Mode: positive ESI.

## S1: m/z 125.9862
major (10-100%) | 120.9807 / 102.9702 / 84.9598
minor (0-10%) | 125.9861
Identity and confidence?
Probably not a sample metabolite as such: calcium adduct ion, CaC3H4NO2+. Observed at 2.5 min.

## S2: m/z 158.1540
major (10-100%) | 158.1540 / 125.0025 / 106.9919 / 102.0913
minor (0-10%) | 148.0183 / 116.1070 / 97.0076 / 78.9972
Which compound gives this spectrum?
C9H20NO+; most likely C9H19NO as [M+H]+. No structure assigned. Observed at 2.6 min.

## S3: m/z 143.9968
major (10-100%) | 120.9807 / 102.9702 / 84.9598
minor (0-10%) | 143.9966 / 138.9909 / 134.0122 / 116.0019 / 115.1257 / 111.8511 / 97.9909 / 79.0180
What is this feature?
Probably not a sample metabolite as such: calcium adduct ion, CaC4H5N2Na+. Observed at 2.6 min.

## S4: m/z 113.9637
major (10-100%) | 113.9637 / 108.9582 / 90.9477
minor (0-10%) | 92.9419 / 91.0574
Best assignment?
Reads as inorganic or metal-containing ion. This scan alone may not settle the call. Observed at 2.6 min.

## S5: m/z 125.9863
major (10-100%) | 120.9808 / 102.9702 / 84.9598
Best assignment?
Probably not a sample metabolite as such: calcium adduct ion, CaC3H4NO2+. Observed at 2.6 min.

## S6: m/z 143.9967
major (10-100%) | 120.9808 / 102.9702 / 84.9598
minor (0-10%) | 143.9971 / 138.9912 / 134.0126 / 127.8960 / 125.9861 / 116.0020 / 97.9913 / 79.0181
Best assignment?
Probably not a sample metabolite as such: calcium adduct ion, CaC4H5N2Na+. Observed at 2.7 min.

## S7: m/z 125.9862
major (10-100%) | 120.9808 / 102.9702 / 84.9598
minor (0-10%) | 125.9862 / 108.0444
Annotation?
Probably not a sample metabolite as such: calcium adduct ion, CaC3H4NO2+. Observed at 2.7 min.

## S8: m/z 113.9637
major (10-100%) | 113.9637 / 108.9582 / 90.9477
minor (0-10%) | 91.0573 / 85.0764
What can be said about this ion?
Reads as inorganic or metal-containing ion. This scan alone may not settle the call. Observed at 2.7 min.

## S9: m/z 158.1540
major (10-100%) | 158.1539 [precursor] / 125.0024 / 102.0913 [C5H12NO+]
minor (0-10%) | 118.0024 / 116.9614 / 116.1069 / 106.9918 / 97.0075 / 78.9970
Which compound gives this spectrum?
C9H20NO+; most likely C9H19NO as [M+H]+. No structure assigned. Observed at 2.8 min.

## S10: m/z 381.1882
major (10-100%) | 381.1884 [precursor] / 293.1706 / 237.1088 [C11H18NaO4+] / 209.0781 [C9H14NaO4+]
minor (0-10%) | 363.1757 / 321.1685 [C18H25O5+] / 267.1182 / 123.0793 / 123.0421 [C5H8NaO2+] / 107.0352
Identity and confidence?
Best ion formula, uncertain: C18H30NaO7+. This spectrum alone may not be enough to confirm it. Observed at 2.9 min.

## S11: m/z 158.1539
major (10-100%) | 158.1539 [precursor] / 125.0025 / 102.0913 [C5H12NO+]
minor (0-10%) | 116.1071 / 106.9918 / 97.0077 / 78.9971
What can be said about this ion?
C9H20NO+; most likely C9H19NO as [M+H]+. No structure assigned. Observed at 2.9 min.

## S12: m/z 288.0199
major (10-100%) | 288.0198 [precursor] / 159.0102 [C6H7O3S+] / 157.0148 / 156.0114 [C6H6NO2S+ (piece *S(=O)(=O)c1ccc(N)cc1)] / 109.0477 / 108.0442 [C6H6NO+] / 93.0527 / 92.0494 [C6H6N+ (piece *c1ccc(N)cc1)]
minor (0-10%) | 158.0069 / 133.0175 / 132.0144 / 111.0634 / 110.0601 / 107.1203
What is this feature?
Likely Cc1onc(NS(=O)(=O)c2ccc(N)cc2)c1Cl (C10H10ClN3O3S, [M+H]+). Observed at 2.9 min.
Possible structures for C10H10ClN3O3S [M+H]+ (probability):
- Cc1onc(NS(=O)(=O)c2ccc(N)cc2)c1Cl (0.73)
- none of these (0.27)

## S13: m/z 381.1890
major (10-100%) | 381.1883 [precursor] / 293.1715 [C15H26NaO4+] / 209.0781 [C9H14NaO4+]
minor (0-10%) | 307.1508 [C15H24NaO5+] / 293.1365 [C14H22NaO5+] / 237.1102 [C11H18NaO4+] / 223.0941 [C10H16NaO4+] / 177.2115 / 163.1509 / 123.0413 [C5H8NaO2+]
What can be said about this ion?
Best ion formula, uncertain: C18H30NaO7+. This scan alone may not settle the call. Observed at 3.0 min.

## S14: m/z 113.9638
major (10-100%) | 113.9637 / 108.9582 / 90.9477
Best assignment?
Probably not a sample metabolite as such: iron adduct ion, FeC2H4NO+. This scan alone may not settle the call. Observed at 3.1 min.

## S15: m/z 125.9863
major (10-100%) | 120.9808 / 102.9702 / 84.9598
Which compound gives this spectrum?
Probably not a sample metabolite as such: calcium adduct ion, CaC3H4NO2+. Observed at 3.2 min.

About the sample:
Acquired on: Q Exactive
Sample metadata: run type: blank
Project: Homechem LCMS data
